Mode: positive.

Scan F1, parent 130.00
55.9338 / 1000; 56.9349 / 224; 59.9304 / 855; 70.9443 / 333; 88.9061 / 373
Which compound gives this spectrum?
Reads as inorganic or metal-containing ion. A better scan would help confirm this. Estimated probability 0.78. RT 7.8 min.

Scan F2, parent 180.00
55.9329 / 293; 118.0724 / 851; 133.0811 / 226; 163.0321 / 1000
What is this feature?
Reads as inorganic or metal-containing ion. A better scan would help confirm this. Estimated probability 0.78. RT 7.8 min.

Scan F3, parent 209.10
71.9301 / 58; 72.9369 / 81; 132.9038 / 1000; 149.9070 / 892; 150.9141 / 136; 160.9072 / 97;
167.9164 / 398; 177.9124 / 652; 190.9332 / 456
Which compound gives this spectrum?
Reads as inorganic or metal-containing ion. Estimated probability 0.80. RT 7.8 min.

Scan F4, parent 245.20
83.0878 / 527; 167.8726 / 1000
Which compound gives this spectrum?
Reads as inorganic or metal-containing ion. A better scan would help confirm this. Estimated probability 0.78. RT 7.9 min.

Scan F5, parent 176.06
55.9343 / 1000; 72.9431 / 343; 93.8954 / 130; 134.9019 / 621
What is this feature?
Reads as inorganic or metal-containing ion. A better scan would help confirm this. Estimated probability 0.78. RT 7.9 min.

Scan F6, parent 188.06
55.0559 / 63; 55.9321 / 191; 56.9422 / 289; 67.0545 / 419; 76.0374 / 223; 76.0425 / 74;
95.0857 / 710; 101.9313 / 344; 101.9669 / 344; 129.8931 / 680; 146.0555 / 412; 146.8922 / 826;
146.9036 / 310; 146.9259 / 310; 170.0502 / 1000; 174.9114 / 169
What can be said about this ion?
Reads as inorganic or metal-containing ion. A better scan would help confirm this. Estimated probability 0.78. RT 7.9 min.

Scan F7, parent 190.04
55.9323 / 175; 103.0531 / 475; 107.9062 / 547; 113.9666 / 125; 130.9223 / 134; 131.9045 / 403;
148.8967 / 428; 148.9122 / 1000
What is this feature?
Reads as inorganic or metal-containing ion. A better scan would help confirm this. Estimated probability 0.78. RT 7.9 min.

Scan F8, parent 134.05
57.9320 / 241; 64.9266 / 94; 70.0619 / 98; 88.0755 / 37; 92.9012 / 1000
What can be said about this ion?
Reads as inorganic or metal-containing ion. A better scan would help confirm this. Estimated probability 0.78. RT 7.9 min.

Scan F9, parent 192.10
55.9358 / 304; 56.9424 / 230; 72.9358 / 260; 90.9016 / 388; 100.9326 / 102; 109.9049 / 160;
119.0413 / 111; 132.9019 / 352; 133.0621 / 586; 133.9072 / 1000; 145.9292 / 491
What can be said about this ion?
Reads as inorganic or metal-containing ion. A better scan would help confirm this. Estimated probability 0.78. RT 7.9 min.

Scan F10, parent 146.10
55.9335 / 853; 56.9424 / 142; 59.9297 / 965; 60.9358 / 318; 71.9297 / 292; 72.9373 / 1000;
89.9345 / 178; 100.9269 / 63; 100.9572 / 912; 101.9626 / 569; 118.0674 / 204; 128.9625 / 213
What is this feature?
Reads as inorganic or metal-containing ion. Estimated probability 0.80. RT 7.9 min.

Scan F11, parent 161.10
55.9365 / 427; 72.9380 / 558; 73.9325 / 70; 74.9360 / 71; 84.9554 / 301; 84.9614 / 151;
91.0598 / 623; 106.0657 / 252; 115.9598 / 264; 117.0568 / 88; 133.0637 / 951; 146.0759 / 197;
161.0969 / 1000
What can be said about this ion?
Reads as inorganic or metal-containing ion. A better scan would help confirm this. Estimated probability 0.78. RT 7.9 min.

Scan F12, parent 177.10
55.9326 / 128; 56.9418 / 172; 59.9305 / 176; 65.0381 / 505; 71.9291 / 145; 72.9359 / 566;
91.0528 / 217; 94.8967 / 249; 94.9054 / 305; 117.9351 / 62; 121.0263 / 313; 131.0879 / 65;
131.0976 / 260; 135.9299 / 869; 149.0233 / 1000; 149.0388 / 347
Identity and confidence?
Reads as inorganic or metal-containing ion. A better scan would help confirm this. Estimated probability 0.78. RT 7.9 min.

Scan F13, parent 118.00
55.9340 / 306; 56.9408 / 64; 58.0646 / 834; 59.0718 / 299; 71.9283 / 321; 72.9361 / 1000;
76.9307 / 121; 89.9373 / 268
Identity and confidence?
Reads as inorganic or metal-containing ion. Estimated probability 0.80. RT 7.9 min.

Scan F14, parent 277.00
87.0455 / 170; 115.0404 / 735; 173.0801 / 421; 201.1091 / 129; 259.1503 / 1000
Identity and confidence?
Reads as inorganic or metal-containing ion. A better scan would help confirm this. Estimated probability 0.78. RT 7.9 min.

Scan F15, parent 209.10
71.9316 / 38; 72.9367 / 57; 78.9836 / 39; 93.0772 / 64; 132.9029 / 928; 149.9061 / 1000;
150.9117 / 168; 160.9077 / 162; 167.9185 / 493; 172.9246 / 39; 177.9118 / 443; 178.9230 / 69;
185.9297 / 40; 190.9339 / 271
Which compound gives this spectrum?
Reads as inorganic or metal-containing ion. Estimated probability 0.80. RT 7.9 min.

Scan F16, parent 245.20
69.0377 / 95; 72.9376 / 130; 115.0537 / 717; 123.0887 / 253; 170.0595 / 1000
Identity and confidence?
Reads as inorganic or metal-containing ion. A better scan would help confirm this. Estimated probability 0.78. RT 7.9 min.

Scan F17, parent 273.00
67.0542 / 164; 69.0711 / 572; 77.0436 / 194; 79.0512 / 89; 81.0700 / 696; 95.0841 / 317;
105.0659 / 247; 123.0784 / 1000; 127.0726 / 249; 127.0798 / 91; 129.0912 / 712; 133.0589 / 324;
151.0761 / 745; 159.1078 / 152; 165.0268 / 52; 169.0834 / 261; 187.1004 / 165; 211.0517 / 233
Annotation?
Small ions: 67.0542 C5H7+. RT 7.9 min.

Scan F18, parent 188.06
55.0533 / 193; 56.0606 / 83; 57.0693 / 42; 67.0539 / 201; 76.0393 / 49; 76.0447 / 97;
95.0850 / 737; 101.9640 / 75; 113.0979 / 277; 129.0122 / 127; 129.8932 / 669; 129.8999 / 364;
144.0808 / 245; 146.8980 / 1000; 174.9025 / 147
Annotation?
Reads as inorganic or metal-containing ion. A better scan would help confirm this. Estimated probability 0.78. RT 7.9 min.

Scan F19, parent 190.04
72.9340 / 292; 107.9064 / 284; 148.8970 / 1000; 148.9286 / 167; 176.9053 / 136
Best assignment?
Reads as inorganic or metal-containing ion. A better scan would help confirm this. Estimated probability 0.78. RT 7.9 min.

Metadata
Species: Mus musculus
Acquired on: ABI Sciex 5600 TripleTOF
Preparation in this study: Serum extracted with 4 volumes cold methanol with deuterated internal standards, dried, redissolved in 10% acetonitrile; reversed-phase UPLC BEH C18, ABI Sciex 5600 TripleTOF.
Sample: treatment: none (chow diet); genotype: Ahr knockout (Ahr-/-); material: serum; chromatography: Reversed phase; ACQUITY UPLC BEH C18 (100 x 2.1mm,1.7um)
Data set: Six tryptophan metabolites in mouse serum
